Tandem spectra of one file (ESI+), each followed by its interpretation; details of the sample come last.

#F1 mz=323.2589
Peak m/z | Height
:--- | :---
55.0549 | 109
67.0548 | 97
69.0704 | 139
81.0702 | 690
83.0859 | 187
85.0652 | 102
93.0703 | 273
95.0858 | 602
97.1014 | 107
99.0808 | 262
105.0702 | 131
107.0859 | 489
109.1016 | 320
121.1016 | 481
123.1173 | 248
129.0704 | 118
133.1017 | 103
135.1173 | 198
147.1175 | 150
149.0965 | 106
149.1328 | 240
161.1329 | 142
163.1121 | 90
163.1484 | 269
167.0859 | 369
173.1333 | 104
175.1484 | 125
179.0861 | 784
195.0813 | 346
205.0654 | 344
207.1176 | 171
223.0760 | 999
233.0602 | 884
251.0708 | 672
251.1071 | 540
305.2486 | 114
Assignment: The ion is C20H35O3+. (p = 1.00). Retention time: 5.4 min.
Fragment ions: 55.0549: C4H7+; 67.0548: C5H7+; 69.0704: C5H9+; 81.0702: C6H9+; 83.0859: C6H11+; 85.0652: C5H9O+; 93.0703: C7H9+; 95.0858: C7H11+; 97.1014: C7H13+; 99.0808: C6H11O+; 105.0702: C8H9+; 107.0859: C8H11+; 109.1016: C8H13+; 121.1016: C9H13+; 123.1173: C9H15+; 129.0704: C10H9+; 133.1017: C10H13+; 135.1173: C10H15+; 147.1175: C11H15+; 149.0965: C10H13O+; 149.1328: C11H17+; 161.1329: C12H17+; 163.1121: C11H15O+; 163.1484: C12H19+; 173.1333: C13H17+; 175.1484: C13H19+; 305.2486: C20H33O2+ (loss of H2O)

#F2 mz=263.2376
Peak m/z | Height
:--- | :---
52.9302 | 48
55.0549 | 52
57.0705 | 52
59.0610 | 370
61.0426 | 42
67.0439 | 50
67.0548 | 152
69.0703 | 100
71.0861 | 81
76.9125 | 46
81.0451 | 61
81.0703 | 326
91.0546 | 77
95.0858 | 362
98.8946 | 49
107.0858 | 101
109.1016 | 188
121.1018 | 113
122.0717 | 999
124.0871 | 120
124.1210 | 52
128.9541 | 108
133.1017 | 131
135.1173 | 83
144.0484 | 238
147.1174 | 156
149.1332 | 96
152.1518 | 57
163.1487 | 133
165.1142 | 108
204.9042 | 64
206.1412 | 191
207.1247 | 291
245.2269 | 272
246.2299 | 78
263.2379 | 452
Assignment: The ion is C18H31O+. Retention time: 5.6 min.

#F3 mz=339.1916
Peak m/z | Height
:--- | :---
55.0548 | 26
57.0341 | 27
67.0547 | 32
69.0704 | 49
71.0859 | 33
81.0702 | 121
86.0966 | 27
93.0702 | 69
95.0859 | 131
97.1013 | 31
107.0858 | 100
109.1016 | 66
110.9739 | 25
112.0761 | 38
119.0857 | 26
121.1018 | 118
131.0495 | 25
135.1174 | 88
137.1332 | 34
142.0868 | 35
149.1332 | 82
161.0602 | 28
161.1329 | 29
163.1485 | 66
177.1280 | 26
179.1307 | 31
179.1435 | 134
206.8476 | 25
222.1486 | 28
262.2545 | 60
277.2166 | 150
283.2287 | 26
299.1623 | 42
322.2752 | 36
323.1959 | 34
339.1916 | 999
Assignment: By mass alone: 163.1485 C12H19+, 161.1329 C12H17+, 149.1332 C11H17+, 142.0868 C7H12NO2+, 137.1332 C10H17+, 135.1174 C10H15+, 121.1018 C9H13+, 119.0857 C9H11+, 112.0761 C6H10NO+, 109.1016 C8H13+, 107.0858 C8H11+, 97.1013 C7H13+, 95.0859 C7H11+, 93.0702 C7H9+, 86.0966 C5H12N+, 81.0702 C6H9+, 71.0859 C5H11+, 69.0704 C5H9+, 67.0547 C5H7+, 57.0341 C3H5O+, 55.0548 C4H7+. Retention time: 5.5 min.

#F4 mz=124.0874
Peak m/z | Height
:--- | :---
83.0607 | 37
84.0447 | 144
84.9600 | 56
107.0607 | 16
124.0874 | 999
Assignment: Tentative composition C6H10N3+. Retention time: 5.4 min.

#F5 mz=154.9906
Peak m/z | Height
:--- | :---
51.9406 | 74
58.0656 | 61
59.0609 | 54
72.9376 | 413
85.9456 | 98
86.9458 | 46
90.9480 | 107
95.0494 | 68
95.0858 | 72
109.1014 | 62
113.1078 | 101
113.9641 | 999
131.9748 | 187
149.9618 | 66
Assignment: Likely inorganic or metal-containing ion. (p = 0.80). Retention time: 5.5 min.

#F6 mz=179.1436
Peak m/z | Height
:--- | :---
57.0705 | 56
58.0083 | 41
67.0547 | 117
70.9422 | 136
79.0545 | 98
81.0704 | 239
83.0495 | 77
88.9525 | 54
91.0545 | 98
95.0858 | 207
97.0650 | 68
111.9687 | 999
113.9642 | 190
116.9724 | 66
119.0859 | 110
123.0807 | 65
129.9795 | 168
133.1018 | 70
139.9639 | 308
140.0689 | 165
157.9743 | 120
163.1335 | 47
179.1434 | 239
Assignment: The ion is C12H19O+. Some main peaks are unassigned, so the spectrum may be mixed. Retention time: 5.5 min.

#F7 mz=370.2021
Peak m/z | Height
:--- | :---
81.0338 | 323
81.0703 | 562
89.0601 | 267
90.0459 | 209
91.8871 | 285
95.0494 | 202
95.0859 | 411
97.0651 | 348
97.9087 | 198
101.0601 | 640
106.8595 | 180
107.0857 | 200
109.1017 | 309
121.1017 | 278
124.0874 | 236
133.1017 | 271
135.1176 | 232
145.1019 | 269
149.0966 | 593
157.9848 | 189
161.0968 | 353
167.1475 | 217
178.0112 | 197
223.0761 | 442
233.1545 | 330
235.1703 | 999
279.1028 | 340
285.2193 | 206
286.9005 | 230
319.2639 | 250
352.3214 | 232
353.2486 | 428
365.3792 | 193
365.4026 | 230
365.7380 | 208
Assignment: Tentative composition C22H28NO4+. (p = 0.55). Retention time: 5.4 min.
Fragment ions: 81.0338: C5H5O+; 81.0703: C6H9+; 90.0459: C7H6+•; 95.0494: C6H7O+; 95.0859: C7H11+; 97.0651: C6H9O+; 101.0601: C5H9O2+; 107.0857: C8H11+; 109.1017: C8H13+; 121.1017: C9H13+; 133.1017: C10H13+; 135.1176: C10H15+; 145.1019: C11H13+; 149.0966: C10H13O+; 161.0968: C11H13O+; 223.0761: C15H11O2+; 233.1545: C15H21O2+; 235.1703: C15H23O2+

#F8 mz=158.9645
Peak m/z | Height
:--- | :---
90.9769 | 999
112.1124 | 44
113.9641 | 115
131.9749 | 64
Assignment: Likely inorganic or metal-containing ion. (p = 0.80). Retention time: 5.4 min.

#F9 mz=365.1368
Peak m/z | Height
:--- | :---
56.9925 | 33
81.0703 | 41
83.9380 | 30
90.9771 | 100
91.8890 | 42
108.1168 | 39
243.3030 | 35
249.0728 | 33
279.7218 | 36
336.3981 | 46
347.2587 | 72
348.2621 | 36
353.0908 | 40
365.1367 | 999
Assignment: The ion is C20H22NaO5+. Another ion of the same compound would help confirm this. Retention time: 5.6 min.

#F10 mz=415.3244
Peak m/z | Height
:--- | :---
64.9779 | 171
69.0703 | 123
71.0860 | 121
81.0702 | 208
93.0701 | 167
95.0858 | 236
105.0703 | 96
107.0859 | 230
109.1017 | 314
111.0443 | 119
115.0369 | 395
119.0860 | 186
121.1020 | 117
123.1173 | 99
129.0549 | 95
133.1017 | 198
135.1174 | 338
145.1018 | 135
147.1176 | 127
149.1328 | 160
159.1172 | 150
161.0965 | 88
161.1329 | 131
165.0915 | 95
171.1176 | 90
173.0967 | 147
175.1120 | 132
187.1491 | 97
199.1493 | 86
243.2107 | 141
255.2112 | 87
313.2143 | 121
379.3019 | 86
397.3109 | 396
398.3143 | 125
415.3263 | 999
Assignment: By mass alone: 171.1176 C13H15+, 161.1329 C12H17+, 159.1172 C12H15+, 149.1328 C11H17+, 147.1176 C11H15+, 145.1018 C11H13+, 135.1174 C10H15+, 133.1017 C10H13+, 129.0549 C6H9O3+, 123.1173 C9H15+, 121.1020 C9H13+, 119.0860 C9H11+, 111.0443 C6H7O2+, 109.1017 C8H13+, 107.0859 C8H11+, 105.0703 C8H9+, 95.0858 C7H11+, 93.0701 C7H9+, 81.0702 C6H9+, 71.0860 C5H11+, 69.0703 C5H9+. Retention time: 5.4 min.

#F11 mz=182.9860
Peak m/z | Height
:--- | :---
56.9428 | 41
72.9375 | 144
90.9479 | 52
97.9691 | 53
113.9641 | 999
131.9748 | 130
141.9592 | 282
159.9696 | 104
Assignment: Likely inorganic or metal-containing ion. (p = 0.80). Retention time: 5.4 min.

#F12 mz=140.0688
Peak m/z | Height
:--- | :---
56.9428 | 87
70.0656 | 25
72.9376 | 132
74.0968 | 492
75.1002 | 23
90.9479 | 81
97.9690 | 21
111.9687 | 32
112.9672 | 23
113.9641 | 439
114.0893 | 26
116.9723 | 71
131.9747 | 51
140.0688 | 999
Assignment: By mass alone: 70.0656 C4H8N+. Retention time: 5.4 min.

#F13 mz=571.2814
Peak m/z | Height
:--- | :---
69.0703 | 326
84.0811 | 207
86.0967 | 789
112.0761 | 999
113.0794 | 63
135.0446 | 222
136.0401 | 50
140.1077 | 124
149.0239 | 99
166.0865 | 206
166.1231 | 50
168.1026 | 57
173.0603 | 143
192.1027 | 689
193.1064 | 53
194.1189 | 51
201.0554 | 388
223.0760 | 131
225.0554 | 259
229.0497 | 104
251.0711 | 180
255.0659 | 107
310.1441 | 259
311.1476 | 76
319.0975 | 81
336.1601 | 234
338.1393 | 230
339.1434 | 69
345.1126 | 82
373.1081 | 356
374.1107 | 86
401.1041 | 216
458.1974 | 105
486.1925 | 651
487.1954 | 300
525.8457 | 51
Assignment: [M+H]+ of C34H38N2O6; a weak lead is O=C(C=CC1C(C(=O)N2CCCCC2)C(C=Cc2ccc3c(c2)OCO3)C1c1ccc2c(c1)OCO2)N1CCCCC1 or something close to it. Class: Benzodioxoles. (p = 0.52). Retention time: 5.5 min.
Fragment ions: 69.0703: C5H9+; 84.0811: C5H10N+; 86.0967: C5H12N+; 112.0761: C6H10NO+; 135.0446: C8H7O2+; 136.0401: C7H6NO2+; 140.1077: C8H14NO+; 149.0239: C8H5O3+; 166.0865: C9H12NO2+; 166.1231: C10H16NO+; 168.1026: C9H14NO2+; 173.0603: C11H9O2+; 192.1027: C11H14NO2+; 194.1189: C11H16NO2+; 201.0554: C12H9O3+; 223.0760: C15H11O2+; 225.0554: C14H9O3+; 229.0497: C13H9O4+; 251.0711: C16H11O3+; 255.0659: C15H11O4+; 310.1441: C19H20NO3+; 319.0975: C20H15O4+; 336.1601: C21H22NO3+; 338.1393: C20H20NO4+; 345.1126: C22H17O4+; 373.1081: C23H17O5+; 401.1041: C24H17O6+; 458.1974: C28H28NO5+; 486.1925: C29H28NO6+ (loss of C5H11N)
Candidates for C34H38N2O6 [M+H]+, with the chance of each: O=C(C1C=CC(c2ccc3c(c2)OCO3)C(C=Cc2ccc3c(c2)OCO3)C1C(=O)N1CCCCC1)N1CCCCC1: 14%; O=C(C1C=CC(c2ccc3c(c2)OCO3)C(C(=O)N2CCCCC2)C1C=Cc1ccc2c(c1)OCO2)N1CCCCC1: 5%; O=C(C=CC1C(C(=O)N2CCCCC2)C(C=Cc2ccc3c(c2)OCO3)C1c1ccc2c(c1)OCO2)N1CCCCC1: 3%; O=C(C=CC1C(C(=O)N2CCCCC2)C=CC(c2ccc3c(c2)OCO3)C1c1ccc2c(c1)OCO2)N1CCCCC1: 3%; not listed: 75%

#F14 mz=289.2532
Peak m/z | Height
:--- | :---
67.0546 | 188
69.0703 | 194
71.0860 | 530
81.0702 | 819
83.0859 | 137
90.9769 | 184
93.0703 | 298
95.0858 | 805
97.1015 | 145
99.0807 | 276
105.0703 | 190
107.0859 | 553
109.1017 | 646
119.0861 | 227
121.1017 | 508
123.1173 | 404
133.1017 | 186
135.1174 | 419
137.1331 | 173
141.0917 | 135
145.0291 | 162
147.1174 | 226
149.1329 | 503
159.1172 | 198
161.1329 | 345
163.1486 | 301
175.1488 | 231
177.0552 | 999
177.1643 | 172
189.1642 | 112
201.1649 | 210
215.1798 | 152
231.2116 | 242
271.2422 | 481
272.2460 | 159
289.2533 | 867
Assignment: The ion is C20H33O+. (p = 1.00). Retention time: 5.5 min.
Fragment ions: 67.0546: C5H7+; 69.0703: C5H9+; 71.0860: C5H11+; 81.0702: C6H9+; 83.0859: C6H11+; 93.0703: C7H9+; 95.0858: C7H11+; 97.1015: C7H13+; 99.0807: C6H11O+; 105.0703: C8H9+; 107.0859: C8H11+; 109.1017: C8H13+; 119.0861: C9H11+; 121.1017: C9H13+; 123.1173: C9H15+; 133.1017: C10H13+; 135.1174: C10H15+; 137.1331: C10H17+; 147.1174: C11H15+; 149.1329: C11H17+; 159.1172: C12H15+; 161.1329: C12H17+; 163.1486: C12H19+; 175.1488: C13H19+; 177.1643: C13H21+; 189.1642: C14H21+; 201.1649: C15H21+ (loss of C5H12O); 215.1798: C16H23+ (loss of C4H10O); 231.2116: C17H27+ (loss of C3H6O); 271.2422: C20H31+ (loss of H2O); 289.2533: precursor

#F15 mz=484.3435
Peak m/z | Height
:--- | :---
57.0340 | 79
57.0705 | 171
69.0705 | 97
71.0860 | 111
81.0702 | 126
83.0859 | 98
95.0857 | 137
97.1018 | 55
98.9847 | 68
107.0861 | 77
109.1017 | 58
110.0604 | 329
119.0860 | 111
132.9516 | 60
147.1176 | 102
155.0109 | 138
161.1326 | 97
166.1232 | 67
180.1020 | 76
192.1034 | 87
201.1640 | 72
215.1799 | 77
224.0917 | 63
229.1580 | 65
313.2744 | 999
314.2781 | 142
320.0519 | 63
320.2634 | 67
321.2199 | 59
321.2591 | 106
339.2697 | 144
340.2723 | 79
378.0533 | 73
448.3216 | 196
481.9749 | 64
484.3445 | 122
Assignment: Tentative composition C30H46NO4+. (p = 0.84). Retention time: 5.5 min.
Fragment ions: 57.0340: C3H5O+; 57.0705: C4H9+; 69.0705: C5H9+; 71.0860: C5H11+; 81.0702: C6H9+; 83.0859: C6H11+; 95.0857: C7H11+; 97.1018: C7H13+; 107.0861: C8H11+; 109.1017: C8H13+; 110.0604: C6H8NO+; 119.0860: C9H11+; 147.1176: C11H15+; 161.1326: C12H17+; 166.1232: C10H16NO+; 180.1020: C10H14NO2+; 192.1034: C11H14NO2+; 201.1640: C15H21+; 215.1799: C16H23+; 224.0917: C11H14NO4+; 313.2744: C19H37O3+; 321.2591: C24H33+; 339.2697: C24H35O+; 448.3216: C30H42NO2+ (loss of 2 H2O); 484.3445: precursor

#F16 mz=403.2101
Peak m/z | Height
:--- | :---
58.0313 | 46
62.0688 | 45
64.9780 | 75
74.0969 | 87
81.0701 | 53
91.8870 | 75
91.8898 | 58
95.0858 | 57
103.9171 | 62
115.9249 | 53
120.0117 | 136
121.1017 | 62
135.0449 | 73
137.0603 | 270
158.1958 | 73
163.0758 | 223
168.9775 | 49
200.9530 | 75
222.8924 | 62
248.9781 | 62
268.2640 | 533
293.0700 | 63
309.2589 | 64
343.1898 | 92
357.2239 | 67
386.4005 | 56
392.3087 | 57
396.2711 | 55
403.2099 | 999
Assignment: Ion C21H32NaO6+, likely [M+Na]+ of C21H32O6; structure open. Retention time: 5.4 min.

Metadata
Sample origin: Homo sapiens
Instrument: Q Exactive
Method: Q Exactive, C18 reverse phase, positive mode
Treatment: vegan diet
Extract: methanol-water (1:1)
Material form: aqueous
Material: feces
Project: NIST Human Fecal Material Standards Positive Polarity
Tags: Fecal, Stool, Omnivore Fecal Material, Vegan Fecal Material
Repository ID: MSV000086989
